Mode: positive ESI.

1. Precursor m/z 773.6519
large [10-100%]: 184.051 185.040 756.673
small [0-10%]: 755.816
The ion is C44H90N2O6P+. This scan alone may not settle the call. Eluted at 1356 s.

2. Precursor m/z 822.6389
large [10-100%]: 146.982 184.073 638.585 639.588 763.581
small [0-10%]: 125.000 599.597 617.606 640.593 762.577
Peaks explained: 762.577 C45H81NO6P+, 639.588 C47H75+, 184.073 C5H15NO4P+. A weak lead: PC O-40:5, C48H88NO7P, [M+H]+. (p = 0.56). Eluted at 1356 s.

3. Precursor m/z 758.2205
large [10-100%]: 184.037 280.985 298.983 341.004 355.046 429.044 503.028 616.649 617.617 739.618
Likely siloxane background ion. This scan alone may not settle the call. (p = 0.93). Eluted at 1360 s.

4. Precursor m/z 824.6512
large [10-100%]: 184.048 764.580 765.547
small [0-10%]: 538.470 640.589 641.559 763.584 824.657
Best ion formula, uncertain: C48H91NO7P+. Eluted at 1364 s.

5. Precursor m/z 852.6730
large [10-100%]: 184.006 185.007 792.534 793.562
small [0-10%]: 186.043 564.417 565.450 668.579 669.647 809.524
Best ion formula, uncertain: C50H93NO7P+. Class: Glycerophospholipids. What was isolated is the M+2 isotope of that ion. (p = 0.86). Eluted at 1364 s.

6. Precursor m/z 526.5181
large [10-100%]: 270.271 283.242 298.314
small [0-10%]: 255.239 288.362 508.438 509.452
The ion is C33H68NO3+. This scan alone may not settle the call. Eluted at 1365 s.

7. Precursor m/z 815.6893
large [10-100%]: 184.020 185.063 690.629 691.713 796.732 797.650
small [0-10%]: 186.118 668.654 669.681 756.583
Best ion formula, uncertain: C47H94N2O6P+. What was isolated is the M+2 isotope of that ion. Eluted at 1367 s.

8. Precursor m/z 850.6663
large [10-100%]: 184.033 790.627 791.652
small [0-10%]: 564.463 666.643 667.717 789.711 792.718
Best ion formula, uncertain: C50H93NO7P+. This scan alone may not settle the call. Eluted at 1372 s.

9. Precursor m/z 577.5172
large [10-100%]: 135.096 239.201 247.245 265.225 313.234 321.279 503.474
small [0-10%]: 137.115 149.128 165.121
Fragments: 321.279 C21H37O2+, 239.201 C15H27O2+. Best ion formula, uncertain: C37H69O4+. Much of the strong signal is not assigned to this ion. Eluted at 1387 s.

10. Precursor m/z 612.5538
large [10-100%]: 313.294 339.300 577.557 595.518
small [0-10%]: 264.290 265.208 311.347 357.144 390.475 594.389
Best ion formula, uncertain: C37H74NO5+. This scan alone may not settle the call. Eluted at 1387 s.

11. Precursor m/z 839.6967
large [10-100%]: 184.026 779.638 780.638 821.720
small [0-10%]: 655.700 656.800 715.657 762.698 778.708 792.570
Best ion formula, uncertain: C49H96N2O6P+. This scan alone may not settle the call. Eluted at 1389 s.

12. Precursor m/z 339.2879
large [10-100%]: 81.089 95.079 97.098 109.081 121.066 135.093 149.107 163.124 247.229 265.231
Best ion formula, uncertain: C21H39O3+. This scan alone may not settle the call. Much of the strong signal is not assigned to this ion. Eluted at 1391 s.

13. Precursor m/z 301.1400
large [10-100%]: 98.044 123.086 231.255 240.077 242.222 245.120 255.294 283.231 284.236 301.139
Best ion formula, uncertain: C16H22NaO4+. Eluted at 1396 s.

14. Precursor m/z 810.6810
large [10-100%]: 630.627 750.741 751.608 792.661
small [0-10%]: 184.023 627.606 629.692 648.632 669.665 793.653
Precursor loses C3H9N to 751.608. The ion is C48H92NO8+. Eluted at 1399 s.

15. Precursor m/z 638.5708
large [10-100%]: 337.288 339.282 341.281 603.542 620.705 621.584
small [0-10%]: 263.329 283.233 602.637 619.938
The ion is C39H76NO5+. This scan alone may not settle the call. Much of the strong signal is not assigned to this ion. Eluted at 1401 s.

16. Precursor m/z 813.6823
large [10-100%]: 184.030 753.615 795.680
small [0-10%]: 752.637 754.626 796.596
Ion C47H94N2O6P+, likely [M+H]+ of C47H93N2O6P; structure open. (p = 0.79). Eluted at 1403 s.

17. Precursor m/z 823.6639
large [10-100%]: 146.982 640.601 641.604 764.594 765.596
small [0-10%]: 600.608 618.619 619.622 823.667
Precursor loses C3H9N to 764.594. Fragment formulas: 764.594 C43H84NNaO6P+, 146.982 C2H5NaO4P+. Ion C46H93N2NaO6P+, likely [M+Na]+ of C46H93N2O6P; structure open. Class: Sphingolipids. (p = 0.90). Eluted at 1411 s.

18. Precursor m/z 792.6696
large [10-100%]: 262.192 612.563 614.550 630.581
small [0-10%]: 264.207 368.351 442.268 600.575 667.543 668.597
A weak lead: HexCer 42:2;O2, C48H91NO8, [M+H-H2O]+. This scan alone may not settle the call. (p = 0.56). Eluted at 1412 s.

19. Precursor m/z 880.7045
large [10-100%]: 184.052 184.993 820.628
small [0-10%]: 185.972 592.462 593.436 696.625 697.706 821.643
A weak lead: PC O-44:5, C52H96NO7P, [M+H]+. What was isolated is the M+2 isotope of that ion. (p = 0.69). Eluted at 1423 s.

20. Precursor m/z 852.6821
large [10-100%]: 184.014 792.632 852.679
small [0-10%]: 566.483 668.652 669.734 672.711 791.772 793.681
Best ion formula, uncertain: C50H95NO7P+. Class: Glycerophospholipids. This scan alone may not settle the call. (p = 0.87). Eluted at 1425 s.

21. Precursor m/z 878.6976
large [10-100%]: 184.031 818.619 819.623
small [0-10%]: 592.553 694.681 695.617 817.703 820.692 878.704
Precursor loses C3H9N to 819.623. Ion C52H97NO7P+, likely [M+H]+ of C52H96NO7P; structure open. This scan alone may not settle the call. (p = 0.75). Eluted at 1427 s.

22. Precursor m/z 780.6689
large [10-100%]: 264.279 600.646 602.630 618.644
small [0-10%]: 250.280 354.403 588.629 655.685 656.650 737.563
The ion is C47H90NO7+. This scan alone may not settle the call. Eluted at 1430 s.

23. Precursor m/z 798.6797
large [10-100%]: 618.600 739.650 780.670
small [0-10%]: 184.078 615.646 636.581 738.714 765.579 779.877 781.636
Precursor loses H2O to 780.670. A weak lead: HexCer 41:1;O2, C47H91NO8, [M+H]+. This scan alone may not settle the call. (p = 0.69). Eluted at 1430 s.

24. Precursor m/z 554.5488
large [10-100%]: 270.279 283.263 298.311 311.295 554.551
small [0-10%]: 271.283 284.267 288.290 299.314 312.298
Best ion formula, uncertain: C35H72NO3+. This scan alone may not settle the call. (p = 0.80). Eluted at 1431 s.

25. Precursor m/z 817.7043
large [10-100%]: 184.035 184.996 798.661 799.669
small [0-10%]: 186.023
Best ion formula, uncertain: C47H96N2O6P+. What was isolated is the M+2 isotope of that ion. Eluted at 1439 s.

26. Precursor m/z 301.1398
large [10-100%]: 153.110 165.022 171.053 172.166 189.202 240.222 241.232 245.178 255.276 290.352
Best ion formula, uncertain: C16H22NaO4+. This scan alone may not settle the call. Eluted at 1445 s.

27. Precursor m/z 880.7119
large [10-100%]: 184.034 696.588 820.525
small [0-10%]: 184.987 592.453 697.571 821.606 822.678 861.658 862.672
Best ion formula, uncertain: C52H99NO7P+. Much of the strong signal is not assigned to this ion. Eluted at 1446 s.

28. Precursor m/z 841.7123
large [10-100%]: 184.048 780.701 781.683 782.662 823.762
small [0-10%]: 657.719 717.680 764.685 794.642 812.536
Best ion formula, uncertain: C49H98N2O6P+. This scan alone may not settle the call. Eluted at 1448 s.

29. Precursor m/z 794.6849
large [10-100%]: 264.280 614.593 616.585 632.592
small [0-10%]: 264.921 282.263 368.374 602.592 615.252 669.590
The ion is C48H92NO7+. This scan alone may not settle the call. Eluted at 1456 s.

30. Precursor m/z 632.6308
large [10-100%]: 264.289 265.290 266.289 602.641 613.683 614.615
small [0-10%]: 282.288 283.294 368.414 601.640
The ion is C42H82NO2+. This scan alone may not settle the call. Eluted at 1457 s.

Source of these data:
Species: Homo sapiens
Study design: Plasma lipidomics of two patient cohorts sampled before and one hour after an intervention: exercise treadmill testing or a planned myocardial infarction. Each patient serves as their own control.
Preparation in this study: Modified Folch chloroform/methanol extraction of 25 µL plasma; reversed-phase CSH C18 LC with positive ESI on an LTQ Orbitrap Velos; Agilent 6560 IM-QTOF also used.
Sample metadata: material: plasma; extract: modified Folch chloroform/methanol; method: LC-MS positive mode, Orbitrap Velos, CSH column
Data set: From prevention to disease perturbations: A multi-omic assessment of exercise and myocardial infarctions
